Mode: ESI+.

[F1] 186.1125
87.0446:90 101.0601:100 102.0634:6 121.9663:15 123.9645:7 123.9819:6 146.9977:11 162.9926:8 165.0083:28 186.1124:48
Best ion formula, uncertain: C9H16NO3+. This ion alone may not settle the call. tR 6.8 min.
Peak formulas, by exact mass: 87.0446 = C4H7O2+ (loss of C5H9NO) | 101.0601 = C5H9O2+ (loss of C4H7NO) | 186.1124 = precursor

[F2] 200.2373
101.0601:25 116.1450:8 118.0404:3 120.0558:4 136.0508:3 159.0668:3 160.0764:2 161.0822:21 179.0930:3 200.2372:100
No formula scored well. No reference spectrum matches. tR 6.8 min.

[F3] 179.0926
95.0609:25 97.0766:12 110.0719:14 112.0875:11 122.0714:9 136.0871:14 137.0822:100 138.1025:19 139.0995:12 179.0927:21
Ion C8H11N4O+, likely [M+H]+ of C8H10N4O; structure open. tR 6.9 min.
Peak formulas, by exact mass: 95.0609 = C5H7N2+ (loss of C3H4N2O) | 97.0766 = C5H9N2+ (loss of C3H2N2O) | 110.0719 = C5H8N3+ (loss of C3H3NO) | 112.0875 = C5H10N3+ (loss of C3HNO) | 122.0714 = C6H8N3+ (loss of C2H3NO) | 136.0871 = C7H10N3+ (loss of HNCO) | 137.0822 = C6H9N4+ (loss of C2H2O) | 179.0927 = precursor

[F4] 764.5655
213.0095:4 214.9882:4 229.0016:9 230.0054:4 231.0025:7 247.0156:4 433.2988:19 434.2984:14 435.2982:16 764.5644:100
Best ion formula, uncertain: C42H79NNaO9+. This scan alone may not settle the call. tR 6.9 min.

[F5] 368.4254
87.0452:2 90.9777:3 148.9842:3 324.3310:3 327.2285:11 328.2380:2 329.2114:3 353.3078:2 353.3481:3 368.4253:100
Best ion formula, uncertain: C25H54N+. This scan alone may not settle the call. tR 6.9 min.

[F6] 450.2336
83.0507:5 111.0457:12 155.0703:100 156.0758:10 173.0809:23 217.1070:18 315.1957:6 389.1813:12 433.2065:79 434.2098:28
Likely 1,4,7,14,17,20-hexaoxacyclohexacosane-8,13,21,26-tetrone, O=C1CCCCC(=O)OCCOCCOC(=O)CCCCC(=O)OCCOCCO1 (C20H32O10, [M+NH4]+). tR 7.0 min.
Structure candidates for C20H32O10 [M+NH4]+, most likely first: 1,4,7,14,17,20-hexaoxacyclohexacosane-8,13,21,26-tetrone, O=C1CCCCC(=O)OCCOCCOC(=O)CCCCC(=O)OCCOCCO1, p=74% | other, p=26%
Peak formulas, by exact mass: 155.0703 = C8H11O3+ | 173.0809 = C8H13O4+ | 217.1070 = C10H17O5+ | 389.1813 = C18H29O9+ (loss of C2H7NO)

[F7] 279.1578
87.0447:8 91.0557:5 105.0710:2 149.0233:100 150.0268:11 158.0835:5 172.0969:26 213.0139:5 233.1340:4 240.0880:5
Ion C16H23O4+, likely [M+H]+ of C16H22O4; structure open. tR 7.0 min.
Structure candidates for C16H22O4 [M+H]+, most likely first: Dibutyl phthalate, CCCCOC(=O)c1ccccc1C(=O)OCCCC, p=26% | Diisobutyl phthalate, CC(C)COC(=O)c1ccccc1C(=O)OCC(C)C, p=3% | other, p=71%
Peak formulas, by exact mass: 87.0447 = C4H7O2+ (loss of C12H16O2) | 149.0233 = C8H5O3+ (loss of C8H18O)

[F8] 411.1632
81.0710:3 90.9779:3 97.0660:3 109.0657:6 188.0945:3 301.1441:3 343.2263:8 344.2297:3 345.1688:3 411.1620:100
Small ions: 109.0657 C7H9O+. No formula scored well. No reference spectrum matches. tR 7.0 min.

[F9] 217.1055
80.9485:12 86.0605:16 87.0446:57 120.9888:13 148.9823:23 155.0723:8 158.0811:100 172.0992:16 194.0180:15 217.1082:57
Best ion formula, uncertain: C9H14N4NaO+. The call may need more than this one scan. tR 7.0 min.

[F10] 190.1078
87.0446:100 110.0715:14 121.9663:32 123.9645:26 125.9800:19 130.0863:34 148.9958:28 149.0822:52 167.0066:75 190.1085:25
Ion formula C8H16NO4+; adduct and structure open. tR 7.1 min.

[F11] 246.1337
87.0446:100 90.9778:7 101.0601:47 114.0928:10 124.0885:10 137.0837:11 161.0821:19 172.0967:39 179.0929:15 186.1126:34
Ion C11H20NO5+, likely [M+H]+ of C11H19NO5; structure open. Likely class: Carboxylic acids and derivatives. tR 7.1 min.
Structure candidates for C11H19NO5 [M+H]+, most likely first: CCC(=O)OCCN(CCOC(C)=O)C(C)=O (in silico), p=14% | CCC(=O)N(CCOC(C)=O)CCOC(C)=O (in silico), p=5% | other, p=81%
Peak formulas, by exact mass: 87.0446 = C4H7O2+ (loss of C7H13NO3) | 101.0601 = C5H9O2+ (loss of C6H11NO3) | 137.0837 = C8H11NO+• | 161.0821 = C7H13O4+ (loss of C4H7NO) | 172.0967 = C8H14NO3+ (loss of C3H6O2) | 179.0929 = C7H15O5+ (loss of C4H5N) | 186.1126 = C9H16NO3+ (loss of C2H4O2)

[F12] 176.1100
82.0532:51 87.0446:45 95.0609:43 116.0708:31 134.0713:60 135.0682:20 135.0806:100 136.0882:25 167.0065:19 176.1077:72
No formula scored well. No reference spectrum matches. tR 7.1 min.

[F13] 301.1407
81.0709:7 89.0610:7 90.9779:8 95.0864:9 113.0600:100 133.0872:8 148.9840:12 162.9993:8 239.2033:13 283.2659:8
Best ion formula, uncertain: C16H22NaO4+. tR 7.1 min.
Peak formulas, by exact mass: 81.0709 = C6H9+ | 95.0864 = C7H11+ | 113.0600 = C6H9O2+ (loss of C10H13NaO2)

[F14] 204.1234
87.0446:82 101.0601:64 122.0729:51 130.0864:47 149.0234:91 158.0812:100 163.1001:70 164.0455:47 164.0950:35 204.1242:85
Best ion formula, uncertain: C9H18NO4+. tR 7.2 min.

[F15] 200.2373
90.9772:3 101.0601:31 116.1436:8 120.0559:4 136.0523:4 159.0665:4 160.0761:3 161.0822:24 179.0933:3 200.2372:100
Small ions: 116.1436 C7H18N+. No formula scored well. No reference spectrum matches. tR 7.2 min.

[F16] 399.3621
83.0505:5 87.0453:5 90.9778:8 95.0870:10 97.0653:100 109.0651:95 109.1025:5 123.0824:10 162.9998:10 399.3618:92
Best ion formula, uncertain: C28H47O+. This ion alone may not settle the call. tR 7.2 min.
Peak formulas, by exact mass: 97.0653 = C6H9O+ | 109.0651 = C7H9O+ | 109.1025 = C8H13+ | 399.3618 = precursor

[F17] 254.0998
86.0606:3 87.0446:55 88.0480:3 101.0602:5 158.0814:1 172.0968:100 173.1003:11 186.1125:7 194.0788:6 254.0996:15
Tentatively 2-[acetyl(2-acetyloxyethyl)amino]ethyl acetate, CC(=O)OCCN(CCOC(C)=O)C(C)=O (C10H17NO5, [M+Na]+). Likely class: Carboxylic acids and derivatives. tR 7.2 min.
Structure candidates for C10H17NO5 [M+Na]+, most likely first: 2-[acetyl(2-acetyloxyethyl)amino]ethyl acetate, CC(=O)OCCN(CCOC(C)=O)C(C)=O, p=65% | other, p=35%
Peak formulas, by exact mass: 87.0446 = C4H7O2+ (loss of C6H10NNaO3) | 101.0602 = C5H9O2+ (loss of C5H8NNaO3) | 172.0968 = C8H14NO3+ (loss of C2H3NaO2) | 186.1125 = C9H16NO3+ (loss of CHNaO2) | 194.0788 = C8H13NNaO3+ (loss of C2H4O2) | 254.0996 = precursor

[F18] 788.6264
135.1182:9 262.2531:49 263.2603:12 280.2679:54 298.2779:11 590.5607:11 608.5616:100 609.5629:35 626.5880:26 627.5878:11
Ion C44H86NO10+, likely [M+H]+ of C44H85NO10; structure open. Likely class: Fatty Acyls. This scan alone may not settle the call. tR 7.3 min.
Peak formulas, by exact mass: 135.1182 = C10H15+ | 262.2531 = C18H32N+ | 608.5616 = C38H74NO4+ (loss of C6H12O6) | 626.5880 = C42H76NO2+ (loss of C2H10O8)

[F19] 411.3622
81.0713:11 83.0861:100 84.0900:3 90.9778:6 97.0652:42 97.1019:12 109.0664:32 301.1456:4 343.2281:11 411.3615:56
Ion C29H47O+, likely [M+H]+ of C29H46O; structure open. Likely class: Steroids and steroid derivatives. This scan alone may not settle the call. tR 7.3 min.
Structure candidates for C29H46O [M+H]+, most likely first: Stigmasta-4,6-dien-3-one, CCC(CCC(C)C1CCC2C3C=CC4=CC(=O)CCC4(C)C3CCC12C)C(C)C, p=36% | Stigmasta-3,5-dien-7-one, CCC(CCC(C)C1CCC2C3C(=O)C=C4C=CCCC4(C)C3CCC12C)C(C)C, p=6% | CCC(CCC(C)C1CCC2C3CC(=O)C4=CC=CCC4(C)C3CCC12C)C(C)C, p=3% | other, p=55%
Peak formulas, by exact mass: 83.0861 = C6H11+ | 97.0652 = C6H9O+ | 97.1019 = C7H13+ | 411.3615 = precursor

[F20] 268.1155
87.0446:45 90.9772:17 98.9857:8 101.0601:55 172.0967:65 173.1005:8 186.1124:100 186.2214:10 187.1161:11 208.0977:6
Ion C11H19NNaO5+, likely [M+Na]+ of C11H19NO5; structure open. Likely class: Carboxylic acids and derivatives. This ion alone may not settle the call. tR 7.4 min.
Peak formulas, by exact mass: 87.0446 = C4H7O2+ (loss of C7H12NNaO3) | 101.0601 = C5H9O2+ (loss of C6H10NNaO3) | 172.0967 = C8H14NO3+ (loss of C3H5NaO2) | 186.1124 = C9H16NO3+ (loss of C2H3NaO2) | 208.0977 = C11H14NO3+ (loss of H5NaO2)

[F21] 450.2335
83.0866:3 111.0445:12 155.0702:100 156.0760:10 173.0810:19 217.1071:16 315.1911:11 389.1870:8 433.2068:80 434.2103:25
Likely 1,4,7,14,17,20-hexaoxacyclohexacosane-8,13,21,26-tetrone, O=C1CCCCC(=O)OCCOCCOC(=O)CCCCC(=O)OCCOCCO1 (C20H32O10, [M+NH4]+). Likely class: Carboxylic acids and derivatives. tR 7.4 min.
Structure candidates for C20H32O10 [M+NH4]+, most likely first: 1,4,7,14,17,20-hexaoxacyclohexacosane-8,13,21,26-tetrone, O=C1CCCCC(=O)OCCOCCOC(=O)CCCCC(=O)OCCOCCO1, p=74% | other, p=26%
Peak formulas, by exact mass: 111.0445 = C6H7O2+ | 155.0702 = C8H11O3+ | 173.0810 = C8H13O4+ | 217.1071 = C10H17O5+ | 433.2068 = C20H33O10+ (loss of NH3)

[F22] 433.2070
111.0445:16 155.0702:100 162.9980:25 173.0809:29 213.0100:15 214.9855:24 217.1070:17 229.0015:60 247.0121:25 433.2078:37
Ion formula C20H33O10+; adduct and structure open. This scan alone may not settle the call. tR 7.4 min.

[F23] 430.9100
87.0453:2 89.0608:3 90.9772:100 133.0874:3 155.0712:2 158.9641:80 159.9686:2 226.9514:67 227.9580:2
Likely inorganic or metal-containing ion. tR 7.4 min.

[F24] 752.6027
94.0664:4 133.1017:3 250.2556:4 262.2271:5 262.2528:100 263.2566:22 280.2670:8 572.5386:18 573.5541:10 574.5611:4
Ion C44H82NO8+, likely [M+H]+ of C44H81NO8; structure open. Likely class: Sphingolipids. This scan alone may not settle the call. tR 7.5 min.
Peak formulas, by exact mass: 94.0664 = C6H8N+ | 262.2528 = C18H32N+

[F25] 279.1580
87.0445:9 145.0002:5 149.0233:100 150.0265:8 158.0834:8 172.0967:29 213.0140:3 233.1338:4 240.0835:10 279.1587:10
Ion C16H23O4+, likely [M+H]+ of C16H22O4; structure open. tR 7.6 min.
Structure candidates for C16H22O4 [M+H]+, most likely first: Dibutyl phthalate, CCCCOC(=O)c1ccccc1C(=O)OCCCC, p=26% | Diisobutyl phthalate, CC(C)COC(=O)c1ccccc1C(=O)OCC(C)C, p=3% | other, p=71%
Peak formulas, by exact mass: 87.0445 = C4H7O2+ (loss of C12H16O2) | 149.0233 = C8H5O3+ (loss of C8H18O) | 279.1587 = precursor

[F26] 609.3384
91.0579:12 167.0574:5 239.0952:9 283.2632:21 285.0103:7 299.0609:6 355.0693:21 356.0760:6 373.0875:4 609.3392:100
Likely siloxane background ion. tR 7.6 min.

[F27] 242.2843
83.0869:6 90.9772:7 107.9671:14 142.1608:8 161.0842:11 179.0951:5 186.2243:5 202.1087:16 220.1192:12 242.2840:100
Best ion formula, uncertain: C16H36N+. tR 7.6 min.

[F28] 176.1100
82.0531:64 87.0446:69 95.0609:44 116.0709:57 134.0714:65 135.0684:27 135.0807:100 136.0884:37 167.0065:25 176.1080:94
No formula scored well. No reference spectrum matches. tR 7.7 min.

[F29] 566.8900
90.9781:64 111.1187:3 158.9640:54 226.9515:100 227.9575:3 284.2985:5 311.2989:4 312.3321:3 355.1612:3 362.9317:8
Likely inorganic or metal-containing ion. tR 7.7 min.

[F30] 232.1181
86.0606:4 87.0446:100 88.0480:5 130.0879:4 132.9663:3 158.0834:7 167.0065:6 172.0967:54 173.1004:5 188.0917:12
Tentatively 2-[acetyl(2-acetyloxyethyl)amino]ethyl acetate, CC(=O)OCCN(CCOC(C)=O)C(C)=O (C10H17NO5, [M+H]+). tR 7.7 min.
Structure candidates for C10H17NO5 [M+H]+, most likely first: 2-[acetyl(2-acetyloxyethyl)amino]ethyl acetate, CC(=O)OCCN(CCOC(C)=O)C(C)=O, p=51% | other, p=49%
Peak formulas, by exact mass: 86.0606 = C4H8NO+ (loss of C6H10O4) | 87.0446 = C4H7O2+ (loss of C6H11NO3) | 172.0967 = C8H14NO3+ (loss of C2H4O2) | 188.0917 = C8H14NO4+ (loss of C2H4O)

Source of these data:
Species: Zea mays
Acquired on: Q-Exactive
Method: Q-Exactive LC-MS/MS
Study: 3D-Maize I
